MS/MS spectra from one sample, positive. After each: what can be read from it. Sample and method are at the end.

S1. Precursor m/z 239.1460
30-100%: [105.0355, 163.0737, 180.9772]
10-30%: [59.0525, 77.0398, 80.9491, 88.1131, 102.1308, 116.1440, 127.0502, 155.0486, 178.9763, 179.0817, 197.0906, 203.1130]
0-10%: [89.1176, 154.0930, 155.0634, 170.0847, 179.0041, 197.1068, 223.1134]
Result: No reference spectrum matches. No formula scored well. Small ions: 116.1440 C7H18N+, 88.1131 C5H14N+. Eluted at 12.9 min.

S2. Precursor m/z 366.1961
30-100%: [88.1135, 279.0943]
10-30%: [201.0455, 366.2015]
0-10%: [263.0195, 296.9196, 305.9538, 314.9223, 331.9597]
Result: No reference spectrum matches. Candidate ion formulas, none certain: C25H24N3+, score 0.35. Small ions: 88.1135 C5H14N+. Eluted at 13.0 min.

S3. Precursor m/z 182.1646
30-100%: [182.1644 [C10H20N3+ precursor]]
10-30%: [84.0818 [C5H10N+], 123.0918 [C7H11N2+]]
0-10%: [59.0601 [C2H7N2+], 59.0679, 64.9298, 80.9469, 81.9560, 82.0691, 88.1185, 91.0602, 99.0934 [C5H11N2+], 101.1085 [C5H13N2+], 122.0702, 122.9395, 139.9708, 163.9680, 164.0797, 166.9834]
Result: Tentative composition C10H20N3+. This spectrum alone may not be enough to confirm it. Eluted at 13.4 min.

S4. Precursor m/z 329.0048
30-100%: [98.9855, 174.9919, 329.0046]
10-30%: [176.9885, 251.0055, 252.9953]
0-10%: [80.9747, 107.9673, 181.0464, 224.9759, 268.9241]
Result: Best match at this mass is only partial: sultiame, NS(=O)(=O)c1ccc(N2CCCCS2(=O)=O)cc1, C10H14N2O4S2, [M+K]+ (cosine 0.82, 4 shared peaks). No formula scored well. Eluted at 14.0 min.

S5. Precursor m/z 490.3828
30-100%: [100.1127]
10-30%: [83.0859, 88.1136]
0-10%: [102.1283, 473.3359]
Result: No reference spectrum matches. No formula scored well. Small ions: 100.1127 C6H14N+, 88.1136 C5H14N+, 83.0859 C6H11+. Eluted at 14.5 min.

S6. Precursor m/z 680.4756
30-100%: [607.3944 [C38H56O4P+], 663.4535 [C42H64O4P+]]
10-30%: [495.2671 [C30H40O4P+], 551.3282 [C34H48O4P+], 680.4792 [C42H67NO4P+ precursor]]
0-10%: [439.2073 [C26H32O4P+]]
Result: Likely Tris(2,4-di-tert-butylphenyl)phosphate, CC(C)(C)c1ccc(OP(=O)(Oc2ccc(C(C)(C)C)cc2C(C)(C)C)Oc2ccc(C(C)(C)C)cc2C(C)(C)C)c(C(C)(C)C)c1 or a close isomer (C42H63O4P, [M+NH4]+). Class: Organic phosphoric acids and derivatives. Eluted at 14.6 min.
Ranked candidates for C42H63O4P [M+NH4]+: Tris(2,4-di-tert-butylphenyl)phosphate, CC(C)(C)c1ccc(OP(=O)(Oc2ccc(C(C)(C)C)cc2C(C)(C)C)Oc2ccc(C(C)(C)C)cc2C(C)(C)C)c(C(C)(C)C)c1, p=0.36; tris(3,5-ditert-butylphenyl) phosphate, CC(C)(C)c1cc(OP(=O)(Oc2cc(C(C)(C)C)cc(C(C)(C)C)c2)Oc2cc(C(C)(C)C)cc(C(C)(C)C)c2)cc(C(C)(C)C)c1, p=0.04; none of these, p=0.60

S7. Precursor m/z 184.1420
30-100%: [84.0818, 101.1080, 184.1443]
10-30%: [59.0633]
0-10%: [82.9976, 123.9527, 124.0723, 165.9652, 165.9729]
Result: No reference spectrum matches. No formula scored well. Small ions: 101.1080 C5H13N2+. Eluted at 15.1 min.

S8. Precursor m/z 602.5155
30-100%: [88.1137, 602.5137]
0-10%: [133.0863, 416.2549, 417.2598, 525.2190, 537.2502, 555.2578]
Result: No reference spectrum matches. Candidate ion formulas, none certain: C38H68NO4+, score 0.25. Small ions: 88.1137 C5H14N+. Eluted at 15.4 min.

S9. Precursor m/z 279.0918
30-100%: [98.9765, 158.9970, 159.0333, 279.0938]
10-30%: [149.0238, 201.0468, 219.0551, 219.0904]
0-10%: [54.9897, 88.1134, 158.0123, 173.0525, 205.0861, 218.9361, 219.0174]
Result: Likely metal adduct ion. Eluted at 15.5 min.

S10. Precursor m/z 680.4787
30-100%: [607.3926 [C38H56O4P+], 663.4551 [C42H64O4P+]]
10-30%: [495.2677 [C30H40O4P+], 551.3273 [C34H48O4P+], 680.4765 [C42H67NO4P+ precursor]]
0-10%: [439.2031 [C26H32O4P+]]
Result: Likely Tris(2,4-di-tert-butylphenyl)phosphate, CC(C)(C)c1ccc(OP(=O)(Oc2ccc(C(C)(C)C)cc2C(C)(C)C)Oc2ccc(C(C)(C)C)cc2C(C)(C)C)c(C(C)(C)C)c1 or a close isomer (C42H63O4P, [M+NH4]+). Eluted at 15.8 min.
Ranked candidates for C42H63O4P [M+NH4]+: Tris(2,4-di-tert-butylphenyl)phosphate, CC(C)(C)c1ccc(OP(=O)(Oc2ccc(C(C)(C)C)cc2C(C)(C)C)Oc2ccc(C(C)(C)C)cc2C(C)(C)C)c(C(C)(C)C)c1, p=0.36; tris(3,5-ditert-butylphenyl) phosphate, CC(C)(C)c1cc(OP(=O)(Oc2cc(C(C)(C)C)cc(C(C)(C)C)c2)Oc2cc(C(C)(C)C)cc(C(C)(C)C)c2)cc(C(C)(C)C)c1, p=0.04; none of these, p=0.60

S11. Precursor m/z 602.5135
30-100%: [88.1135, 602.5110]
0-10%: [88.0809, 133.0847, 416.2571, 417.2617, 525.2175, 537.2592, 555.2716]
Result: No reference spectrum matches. Candidate ion formulas, none certain: C38H68NO4+, score 0.23. Small ions: 88.1135 C5H14N+. Eluted at 16.0 min.

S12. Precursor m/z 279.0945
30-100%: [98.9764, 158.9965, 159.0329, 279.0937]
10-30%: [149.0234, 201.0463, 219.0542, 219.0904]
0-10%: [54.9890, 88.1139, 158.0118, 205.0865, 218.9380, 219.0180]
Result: Ion formula C18H16OP+; adduct and structure open. Much of the strong signal is not assigned to this ion. Eluted at 17.5 min.

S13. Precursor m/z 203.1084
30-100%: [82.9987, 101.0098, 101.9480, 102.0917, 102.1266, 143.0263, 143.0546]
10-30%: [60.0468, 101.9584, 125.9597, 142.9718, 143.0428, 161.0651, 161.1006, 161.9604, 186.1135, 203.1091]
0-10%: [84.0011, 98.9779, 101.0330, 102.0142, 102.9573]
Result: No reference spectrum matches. No formula scored well. Eluted at 17.6 min.

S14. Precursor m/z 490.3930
30-100%: [100.1127 [C6H14N+], 490.3888 [C30H52NO4+ precursor]]
10-30%: [88.1130 [C5H14N+]]
0-10%: [83.0867 [C6H11+], 102.1262, 149.0219, 391.2823, 455.3394, 473.2732]
Result: Likely formula C30H51NO4 ([M+H]+, ion C30H52NO4+). Eluted at 17.7 min.

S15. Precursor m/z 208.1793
30-100%: [124.0867 [C6H10N3+], 166.1330 [C9H16N3+], 208.1801 [C12H22N3+ precursor]]
10-30%: [107.0595 [C6H7N2+], 149.0564]
0-10%: [59.0620, 66.0371, 83.0567, 103.0542, 105.0724, 106.9656, 107.0490, 115.0738, 120.0804, 122.0960 [C8H12N+], 138.0646, 166.1010, 190.1230, 191.1022, 191.1170]
Result: Likely formula C12H21N3 ([M+H]+, ion C12H22N3+). Eluted at 18.2 min.

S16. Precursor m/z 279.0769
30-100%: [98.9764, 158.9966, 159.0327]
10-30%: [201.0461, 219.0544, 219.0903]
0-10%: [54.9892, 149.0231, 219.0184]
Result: Likely metal adduct ion. Eluted at 18.3 min.

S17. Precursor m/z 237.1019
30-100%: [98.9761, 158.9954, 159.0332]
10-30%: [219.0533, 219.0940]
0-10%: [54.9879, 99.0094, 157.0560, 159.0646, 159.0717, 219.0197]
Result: Likely metal adduct ion. Eluted at 18.4 min.

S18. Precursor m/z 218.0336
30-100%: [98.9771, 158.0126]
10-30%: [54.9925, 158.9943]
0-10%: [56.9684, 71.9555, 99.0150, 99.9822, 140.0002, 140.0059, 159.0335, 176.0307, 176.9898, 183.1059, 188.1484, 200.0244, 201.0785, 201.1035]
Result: Reads as calcium adduct ion (CaC6H12NO5+). Eluted at 18.6 min.

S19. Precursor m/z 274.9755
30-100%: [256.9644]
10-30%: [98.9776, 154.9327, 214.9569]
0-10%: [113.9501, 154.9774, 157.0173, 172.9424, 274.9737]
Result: Likely inorganic or metal-containing ion. Eluted at 18.7 min.

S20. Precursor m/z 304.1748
30-100%: [113.0605 [C6H9O2+], 262.9798, 287.1497 [C14H23O6+]]
10-30%: [98.9758, 99.0135, 138.9667]
0-10%: [69.0360, 104.9943, 175.0155]
Result: Likely formula C14H22O6 ([M+NH4]+, ion C14H26NO6+). Eluted at 19.1 min.
Ranked candidates for C14H22O6 [M+NH4]+: C=C(C)C(=O)OCCOCCOCCOC(=O)C(=C)C, p=0.55; none of these, p=0.45

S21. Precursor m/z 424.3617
30-100%: [239.1488 [C10H23O6+], 407.3357 [C22H47O6+], 424.3589 [C22H50NO6+ precursor]]
10-30%: [89.0616, 133.0867]
0-10%: [149.0136, 151.0950, 177.1074, 199.9862, 200.0990, 214.0173, 214.9937, 215.9943, 320.0005, 325.2877, 364.2327, 407.3039]
Result: Tentatively Laureth-5, CCCCCCCCCCCCOCCOCCOCCOCCOCCO or a related isomer (C22H46O6, [M+NH4]+). A better scan would help confirm this. Eluted at 19.2 min.
Ranked candidates for C22H46O6 [M+NH4]+: Laureth-5, CCCCCCCCCCCCOCCOCCOCCOCCOCCO, p=0.60; CCCCCCCCCCC(C)OCCOCCOCCOCCOCCO, p=0.10; none of these, p=0.30

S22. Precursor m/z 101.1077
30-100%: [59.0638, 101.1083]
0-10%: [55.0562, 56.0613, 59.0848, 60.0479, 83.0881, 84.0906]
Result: Tentative composition C5H13N2+. Possibly formed in the source. Eluted at 19.6 min.

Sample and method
Study design: Mice fed a 5% ethanol diet for 10 days were injected with adenovirus expressing shRNA against Bmal1 or a control shRNA (Lacz) to test how Bmal1 knockdown affects liver metabolism. Liver tissue from each group was pooled. Pooled plasma, lipid standards and pooled experiment samples served as QC and standards.
Method: positive mode
Run type: standard
Material: lipid standards
Study: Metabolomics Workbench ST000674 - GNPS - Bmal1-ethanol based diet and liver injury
Keywords: Metabolomics Workbench, ST000674, MS analysis
